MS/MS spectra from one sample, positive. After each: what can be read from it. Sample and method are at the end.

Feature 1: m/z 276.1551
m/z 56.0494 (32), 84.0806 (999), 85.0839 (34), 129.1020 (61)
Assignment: [M+H]+ of C11H21N3O5; a weak lead is lysylglutamic acid, NCCCCC(N)C(=O)NC(CCC(=O)O)C(=O)O or something close to it. Likely class: Carboxylic acids and derivatives. (p = 0.54). Elutes at 14.8 min. Collision energy 50.
Possible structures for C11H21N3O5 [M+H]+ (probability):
- lysylglutamic acid, NCCCCC(N)C(=O)NC(CCC(=O)O)C(=O)O (0.54)
- gamma-Glutamyllysine, NCCCCC(NC(=O)CCC(N)C(=O)O)C(=O)O (0.03)
- none of these (0.43)

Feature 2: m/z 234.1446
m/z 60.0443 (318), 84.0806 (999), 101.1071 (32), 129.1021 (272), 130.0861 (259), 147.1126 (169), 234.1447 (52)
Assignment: Likely Seryl-lysine, NCCCCC(NC(=O)C(N)CO)C(=O)O or a close isomer (C9H19N3O4, [M+H]+). (p = 0.78). Elutes at 14.8 min. Collision energy 50.
Possible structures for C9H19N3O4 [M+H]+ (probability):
- Seryl-lysine, NCCCCC(NC(=O)C(N)CO)C(=O)O (0.78)
- none of these (0.22)

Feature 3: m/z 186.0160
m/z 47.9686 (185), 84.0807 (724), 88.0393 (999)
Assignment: Ion C3H9NO6P+, likely [M+H]+ of C3H8NO6P; structure open. (p = 0.77). Elutes at 14.8 min. Collision energy 50.
Possible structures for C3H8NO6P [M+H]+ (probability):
- O-phosphoserine, NC(COP(=O)(O)O)C(=O)O (0.15)
- none of these (0.85)

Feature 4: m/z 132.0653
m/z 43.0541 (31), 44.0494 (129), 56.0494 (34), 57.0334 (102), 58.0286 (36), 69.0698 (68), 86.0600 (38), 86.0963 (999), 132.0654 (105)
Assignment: Ion formula C5H10NO3+; adduct and structure open. Much of the strong signal is not assigned to this ion. The spectrum may be mixed. Elutes at 14.8 min. Collision energy 50.

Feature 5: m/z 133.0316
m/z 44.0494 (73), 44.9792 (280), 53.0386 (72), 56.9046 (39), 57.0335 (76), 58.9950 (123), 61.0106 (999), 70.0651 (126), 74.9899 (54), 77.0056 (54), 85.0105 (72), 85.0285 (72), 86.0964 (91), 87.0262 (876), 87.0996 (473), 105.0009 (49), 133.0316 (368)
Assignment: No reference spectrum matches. No formula scored well. Precursor loses CH2O2 to 87.0262. Low-mass fragments fit 85.0285 C4H5O2+, 57.0335 C3H5O+, 53.0386 C4H5+. The spectrum may be mixed. Elutes at 14.8 min. Collision energy 50.

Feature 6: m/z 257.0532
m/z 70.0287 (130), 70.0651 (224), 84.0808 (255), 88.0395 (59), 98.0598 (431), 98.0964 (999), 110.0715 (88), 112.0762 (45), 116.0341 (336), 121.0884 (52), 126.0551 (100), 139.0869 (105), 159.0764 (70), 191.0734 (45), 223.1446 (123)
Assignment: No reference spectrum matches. Candidate ion formulas, none certain: C6H14N2O7P+ (score 0.77, explains 77%). If right, neutral C6H13N2O7P, [M+H]+. Precursor loses C2H8NO4P to 116.0341. Low-mass fragments fit 116.0341 C4H6NO3+, 98.0598 C5H8NO+, 70.0651 C4H8N+. Commonly read as 70.0651 (proline immonium), though other structures fit. The spectrum may be mixed. Elutes at 14.8 min. Collision energy 50.

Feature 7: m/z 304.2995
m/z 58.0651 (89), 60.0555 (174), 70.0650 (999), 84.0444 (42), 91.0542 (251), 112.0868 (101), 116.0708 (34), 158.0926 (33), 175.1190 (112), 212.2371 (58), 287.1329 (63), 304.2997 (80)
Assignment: [M]+ of C21H38N; a weak lead is Benzododecinium, CCCCCCCCCCCC[N+](C)(C)Cc1ccccc1 or something close to it. (p = 0.68) The spectrum may be mixed. Elutes at 14.8 min. Collision energy 50.
Possible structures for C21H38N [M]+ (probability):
- Benzododecinium, CCCCCCCCCCCC[N+](C)(C)Cc1ccccc1 (0.68)
- none of these (0.32)

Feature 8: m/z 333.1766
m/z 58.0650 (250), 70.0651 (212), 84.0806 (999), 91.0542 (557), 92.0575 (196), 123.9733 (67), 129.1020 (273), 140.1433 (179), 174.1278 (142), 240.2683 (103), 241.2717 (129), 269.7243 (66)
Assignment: Fragment formulas: 140.1433 C9H18N+, 129.1020 C6H13N2O+, 91.0542 C7H7+, 84.0806 C5H10N+, 70.0651 C4H8N+, 58.0650 C3H8N+. Ion C13H25N4O6+, likely [M+H]+ of C13H24N4O6; structure open. (p = 0.82) The spectrum may be mixed. Elutes at 14.8 min. Collision energy 50.

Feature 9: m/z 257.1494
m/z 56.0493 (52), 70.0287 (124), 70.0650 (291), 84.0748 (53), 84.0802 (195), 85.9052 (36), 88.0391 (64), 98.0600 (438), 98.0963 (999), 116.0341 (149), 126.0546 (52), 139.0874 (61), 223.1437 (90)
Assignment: Ion C12H21N2O4+, likely [M+H]+ of C12H20N2O4; structure open. Likely class: Carboxylic acids and derivatives. (p = 0.73) The spectrum may be mixed. Elutes at 14.8 min. Collision energy 50.
Possible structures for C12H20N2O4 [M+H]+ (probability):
- CCC(C)C(NC(=O)CN1CCCC1=O)C(=O)O (0.10)
- CC(C)CC(NC(=O)C1CCCN1C=O)C(=O)O (in silico) (0.06)
- CCC(C)C(NC(=O)C1CCCN1C=O)C(=O)O (in silico) (0.05)
- CC(C)CC(NC(=O)CN1CCCC1=O)C(=O)O (0.03)
- none of these (0.76)

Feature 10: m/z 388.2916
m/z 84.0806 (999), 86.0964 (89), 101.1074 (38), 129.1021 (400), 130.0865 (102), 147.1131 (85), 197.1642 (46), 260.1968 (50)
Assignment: Assigned ions: 260.1968 C12H26N3O3+, 147.1131 C6H15N2O2+, 130.0865 C6H12NO2+, 129.1021 C6H13N2O+, 86.0964 C5H12N+, 84.0806 C5H10N+. Ion C18H38N5O4+, likely [M+H]+ of C18H37N5O4; structure open. (p = 0.99). Elutes at 14.8 min. Collision energy 50.
Possible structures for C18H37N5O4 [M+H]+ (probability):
- lysylleucyllysine, CC(C)CC(NC(=O)C(N)CCCCN)C(=O)NC(CCCCN)C(=O)O (0.13)
- leucyllysyllysine, CC(C)CC(N)C(=O)NC(CCCCN)C(=O)NC(CCCCN)C(=O)O (0.04)
- lysylisoleucyllysine, CCC(C)C(NC(=O)C(N)CCCCN)C(=O)NC(CCCCN)C(=O)O (0.04)
- none of these (0.79)

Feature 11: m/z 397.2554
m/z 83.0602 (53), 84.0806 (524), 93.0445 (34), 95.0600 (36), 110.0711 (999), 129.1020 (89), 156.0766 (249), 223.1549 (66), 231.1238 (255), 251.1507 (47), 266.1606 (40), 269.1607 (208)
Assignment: Main product ions: 110.0711 C5H8N3+, 84.0806 C5H10N+. [M+H]+ of C18H32N6O4; a weak lead is CC(C)CC(NC(=O)C(Cc1cnc[nH]1)NC(=O)C(N)CCCCN)C(=O)O or something close to it. Likely class: Polypeptides. (p = 0.53). Elutes at 14.8 min. Collision energy 50.

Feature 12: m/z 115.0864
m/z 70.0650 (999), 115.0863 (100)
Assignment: Ion formula C5H11N2O+; adduct and structure open. Likely class: Carboxylic acids and derivatives. (p = 1.00). Elutes at 14.8 min. Collision energy 50.
Possible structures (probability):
- Ornithine, NCCCC(N)C(=O)O as [M+H-H2O]+ (0.30)
- prolinamide, NC(=O)C1CCCN1 as [M+H]+ (0.10)
- 3-aminopiperidin-2-one, NC1CCCNC1=O as [M+H]+ (0.04)
- none of these (0.56)

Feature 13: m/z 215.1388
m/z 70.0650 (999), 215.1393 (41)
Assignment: Likely H-Pro-Val-OH, CC(C)C(NC(=O)C1CCCN1)C(=O)O or a close isomer (C10H18N2O3, [M+H]+). Likely class: Carboxylic acids and derivatives. (p = 0.78). Elutes at 14.8 min. Collision energy 50.
Possible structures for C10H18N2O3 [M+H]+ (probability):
- H-Pro-Val-OH, CC(C)C(NC(=O)C1CCCN1)C(=O)O (0.78)
- none of these (0.22)

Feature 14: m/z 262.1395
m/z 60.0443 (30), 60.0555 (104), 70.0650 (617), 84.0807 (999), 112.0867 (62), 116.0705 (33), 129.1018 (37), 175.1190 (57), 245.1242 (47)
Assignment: Peaks explained: 84.0807 C5H10N+, 70.0650 C4H8N+. [M+H]+ of C10H19N3O5; a weak lead is Alpha-Aspartyl-lysine, NCCCCC(NC(=O)C(N)CC(=O)O)C(=O)O or something close to it. Likely class: Carboxylic acids and derivatives. (p = 0.69) The spectrum may be mixed. Elutes at 14.8 min. Collision energy 50.

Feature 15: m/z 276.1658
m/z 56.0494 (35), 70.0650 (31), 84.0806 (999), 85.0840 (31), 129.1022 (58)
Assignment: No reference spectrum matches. Candidate ion formulas, none certain: C10H22N5O4+ (score 0.20, explains 93%). Low-mass fragments fit 129.1022 C6H13N2O+. The spectrum may be mixed. Elutes at 14.8 min. Collision energy 50.

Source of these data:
Organism: Escherichia coli
Acquired on: Thermo Orbitrap Exploris 240
This injection: time: 2 h; material: culture supernatant; dose: 4x MIC; strain: clinical isolate
Title: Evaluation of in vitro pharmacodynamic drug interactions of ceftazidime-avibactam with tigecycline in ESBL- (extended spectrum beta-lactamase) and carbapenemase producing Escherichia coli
